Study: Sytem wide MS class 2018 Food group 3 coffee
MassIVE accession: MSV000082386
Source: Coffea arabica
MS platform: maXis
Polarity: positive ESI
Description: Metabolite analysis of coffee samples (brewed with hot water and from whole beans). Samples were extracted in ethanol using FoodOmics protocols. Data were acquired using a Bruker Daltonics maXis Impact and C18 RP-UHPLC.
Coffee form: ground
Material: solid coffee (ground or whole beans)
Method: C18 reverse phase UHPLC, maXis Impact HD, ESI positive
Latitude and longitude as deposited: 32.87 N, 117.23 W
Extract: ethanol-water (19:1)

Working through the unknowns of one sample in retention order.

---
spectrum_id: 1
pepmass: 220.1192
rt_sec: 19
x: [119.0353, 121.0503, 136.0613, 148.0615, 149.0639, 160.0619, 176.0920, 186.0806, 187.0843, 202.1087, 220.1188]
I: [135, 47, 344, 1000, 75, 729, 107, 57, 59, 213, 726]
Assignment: Likely Zeatin, CC(=CCNc1nc[nH]c2ncnc1-2)CO (C10H13N5O, [M+H]+). Likely class: Imidazopyrimidines.
Ranked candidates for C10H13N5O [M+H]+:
  Zeatin, CC(=CCNc1nc[nH]c2ncnc1-2)CO: 0.70
  CC1(C)OC1CNc1ncnc2nc[nH]c12 (in silico): 0.03
  something else: 0.27
Peaks:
  119.0353 C5H3N4+ (*c1nc[nH]c2ncnc1-2)
  121.0503 C5H5N4+ (*c1nc[nH]c2ncnc1-2)
  136.0613 C5H6N5+ protonated adenine
  148.0615 C6H6N5+ (*CNc1nc[nH]c2ncnc1-2)
  160.0619 C7H6N5+ (loss of C3H8O)
  176.0920 C8H10N5+ (loss of C2H4O)
  202.1087 C10H12N5+ (loss of H2O)
  220.1188 C10H14N5O+ (precursor)

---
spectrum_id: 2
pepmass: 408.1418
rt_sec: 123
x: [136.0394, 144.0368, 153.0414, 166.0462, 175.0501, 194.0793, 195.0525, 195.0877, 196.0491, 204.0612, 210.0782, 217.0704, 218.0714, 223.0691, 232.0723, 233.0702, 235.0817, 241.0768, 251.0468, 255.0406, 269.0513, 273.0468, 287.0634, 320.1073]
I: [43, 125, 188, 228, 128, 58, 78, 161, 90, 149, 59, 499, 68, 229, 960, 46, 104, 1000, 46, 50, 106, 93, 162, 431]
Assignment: Ranked ion formulas (unconfirmed): C18H22N3O8+, score 0.11. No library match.

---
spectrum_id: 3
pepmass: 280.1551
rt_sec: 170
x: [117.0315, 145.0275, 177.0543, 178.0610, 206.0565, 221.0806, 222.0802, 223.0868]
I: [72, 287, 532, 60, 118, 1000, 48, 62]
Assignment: Likely Feruloylcholine, COc1cc(C=CC(=O)OCC[N+](C)(C)C)ccc1O (C15H22NO4, [M]+). Likely class: Cinnamic acids and derivatives.
Ranked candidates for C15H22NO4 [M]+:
  Feruloylcholine, COc1cc(C=CC(=O)OCC[N+](C)(C)C)ccc1O: 0.77
  COc1ccc(C=CC(=O)OCC[N+](C)(C)C)cc1O: 0.05
  something else: 0.18
Peaks:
  145.0275 C9H5O2+ (loss of C6H17NO2)
  177.0543 C10H9O3+ feruloyl acylium
  206.0565 C11H10O4+•
  221.0806 C12H13O4+ (*CCOC(=O)C=Cc1ccc(O)c(OC)c1)

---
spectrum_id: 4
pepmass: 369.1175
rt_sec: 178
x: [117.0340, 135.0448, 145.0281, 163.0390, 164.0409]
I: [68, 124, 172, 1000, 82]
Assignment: C17H21O9+; most likely C17H20O9 as [M+H]+. No structure assigned. Likely class: Cinnamic acids and derivatives.
Ranked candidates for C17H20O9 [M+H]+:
  Methyl chlorogenate, COC(=O)C1(O)CC(O)C(O)C(OC(=O)C=Cc2ccc(O)c(O)c2)C1: 0.30
  Methyl-4-O-caffeoylquinate, COC(=O)C1(O)CC(O)C(OC(=O)C=Cc2ccc(O)c(O)c2)C(O)C1: 0.11
  3-O-caffeoyl-1-methylquinic acid, COC1(C(=O)O)CC(O)C(O)C(OC(=O)C=Cc2ccc(O)c(O)c2)C1: 0.07
  COC1(C(=O)O)CC(O)C(OC(=O)C=Cc2ccc(O)c(O)c2)C(O)C1: 0.03
  COC1(C(=O)O)CCC(OC(=O)C=Cc2ccc(O)c(O)c2)C(O)C1O: 0.03
  something else: 0.46
Peaks:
  117.0340 C8H5O+
  145.0281 C9H5O2+
  163.0390 C9H7O3+

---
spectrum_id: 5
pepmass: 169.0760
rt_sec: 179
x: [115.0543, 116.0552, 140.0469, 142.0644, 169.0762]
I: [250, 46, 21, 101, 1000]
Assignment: [M+H]+ of C11H8N2; best candidate, uncertain: Norharman, c1ccc2c(c1)[nH]c1cnccc12.
Ranked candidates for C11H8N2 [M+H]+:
  Norharman, c1ccc2c(c1)[nH]c1cnccc12: 0.53
  5-Carboline, c1ccc2c(c1)[nH]c1ccncc12: 0.04
  something else: 0.43
Peaks:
  115.0543 C9H7+ (loss of C2H2N2)
  142.0644 C10H8N+ (loss of HCN)
  169.0762 C11H9N2+ (precursor)

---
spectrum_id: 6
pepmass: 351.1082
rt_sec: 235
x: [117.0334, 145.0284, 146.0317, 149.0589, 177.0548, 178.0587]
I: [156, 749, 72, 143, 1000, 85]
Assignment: The ion is C17H19O8+. Likely class: Cinnamic acids and derivatives.
Ranked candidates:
  3-O-Feruloylquinic acid, COc1cc(C=CC(=O)OC2CC(O)(C(=O)O)CC(O)C2O)ccc1O as [M+H-H2O]+: 0.30
  3-Feruloyl-1,5-quinolactone, COc1cc(C=CC(=O)OC2CC3(O)CC(OC3=O)C2O)ccc1O as [M+H]+: 0.10
  4-Feruloyl-1,5-quinolactone, COc1cc(C=CC(=O)OC2C(O)CC3(O)CC2OC3=O)ccc1O as [M+H]+: 0.08
  4-Feruloylquinic acid, COc1cc(C=CC(=O)OC2C(O)CC(O)(C(=O)O)CC2O)ccc1O as [M+H-H2O]+: 0.07
  COc1cc(C=CC(=O)OC2CC(C(=O)O)=CC(O)C2O)ccc1O as [M+H]+: 0.04
  something else: 0.41
Peaks:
  117.0334 C8H5O+
  145.0284 C9H5O2+
  149.0589 C9H9O2+
  177.0548 C10H9O3+ (loss of C7H10O5)

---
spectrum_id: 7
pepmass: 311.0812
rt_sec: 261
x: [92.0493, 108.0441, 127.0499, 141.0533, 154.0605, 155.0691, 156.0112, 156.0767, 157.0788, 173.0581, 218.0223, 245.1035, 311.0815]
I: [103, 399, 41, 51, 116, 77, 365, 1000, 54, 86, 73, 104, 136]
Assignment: Likely Sulfadimethoxine, COc1cc(NS(=O)(=O)c2ccc(N)cc2)nc(OC)n1 (C12H14N4O4S, [M+H]+). Likely class: Benzene and substituted derivatives.
Ranked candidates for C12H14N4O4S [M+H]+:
  Sulfadimethoxine, COc1cc(NS(=O)(=O)c2ccc(N)cc2)nc(OC)n1: 0.79
  sulphamoprine, COc1cc(OC)nc(NS(=O)(=O)c2ccc(N)cc2)n1: 0.09
  Sulfadoxine, COc1ncnc(NS(=O)(=O)c2ccc(N)cc2)c1OC: 0.05
  something else: 0.07
Peaks:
  92.0493 C6H6N+ (*c1ccc(N)cc1)
  108.0441 C6H6NO+
  127.0499 C5H7N2O2+ (loss of C7H8N2O2S)
  154.0605 C6H8N3O2+ (*Nc1cc(OC)nc(OC)n1)
  155.0691 C8H11O3+ (loss of C4H4N4OS)
  156.0112 C6H6NO2S+ (*S(=O)(=O)c1ccc(N)cc1)
  156.0767 C6H10N3O2+ (*Nc1cc(OC)nc(OC)n1)
  218.0223 C6H8N3O4S+ (*S(=O)(=O)Nc1cc(OC)nc(OC)n1)
  245.1035 C12H13N4O2+ (loss of H2O2S)
  311.0815 C12H15N4O4S+ (precursor)

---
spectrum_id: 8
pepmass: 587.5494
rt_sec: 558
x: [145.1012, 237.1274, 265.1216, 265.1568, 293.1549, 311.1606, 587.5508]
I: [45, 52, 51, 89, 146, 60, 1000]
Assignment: Ion formula probably C36H72N2NaO2+. This ion alone may not settle the call.

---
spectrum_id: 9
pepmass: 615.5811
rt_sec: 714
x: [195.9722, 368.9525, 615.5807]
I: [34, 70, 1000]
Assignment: Ion formula probably C38H76N2NaO2+. This scan alone may not settle the call.

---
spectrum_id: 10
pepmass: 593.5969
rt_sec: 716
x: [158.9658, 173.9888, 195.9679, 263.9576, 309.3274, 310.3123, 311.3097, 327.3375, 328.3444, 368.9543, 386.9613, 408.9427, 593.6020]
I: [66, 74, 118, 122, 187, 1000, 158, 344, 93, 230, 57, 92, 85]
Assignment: The ion is C38H77N2O2+.

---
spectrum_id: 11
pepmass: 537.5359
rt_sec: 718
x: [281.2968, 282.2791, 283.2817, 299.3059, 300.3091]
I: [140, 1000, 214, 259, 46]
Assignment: Tentatively N-[2-(hexadecanoylamino)ethyl]hexadecanamide, CCCCCCCCCCCCCCCC(=O)NCCNC(=O)CCCCCCCCCCCCCCC or a related isomer (C34H68N2O2, [M+H]+). Likely class: Fatty Acyls.
Ranked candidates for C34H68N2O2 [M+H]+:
  N-[2-(hexadecanoylamino)ethyl]hexadecanamide, CCCCCCCCCCCCCCCC(=O)NCCNC(=O)CCCCCCCCCCCCCCC: 0.68
  something else: 0.32
Peaks:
  282.2791 C18H36NO+
  299.3059 C18H39N2O+

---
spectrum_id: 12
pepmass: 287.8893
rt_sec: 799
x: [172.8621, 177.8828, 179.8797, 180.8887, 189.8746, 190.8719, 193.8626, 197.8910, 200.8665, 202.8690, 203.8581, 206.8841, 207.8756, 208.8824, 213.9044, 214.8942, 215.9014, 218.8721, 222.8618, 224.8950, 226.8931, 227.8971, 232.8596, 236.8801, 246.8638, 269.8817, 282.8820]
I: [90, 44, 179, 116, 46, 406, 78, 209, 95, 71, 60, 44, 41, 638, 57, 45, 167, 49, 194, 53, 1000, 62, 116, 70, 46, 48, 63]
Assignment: Likely inorganic or metal-containing ion.
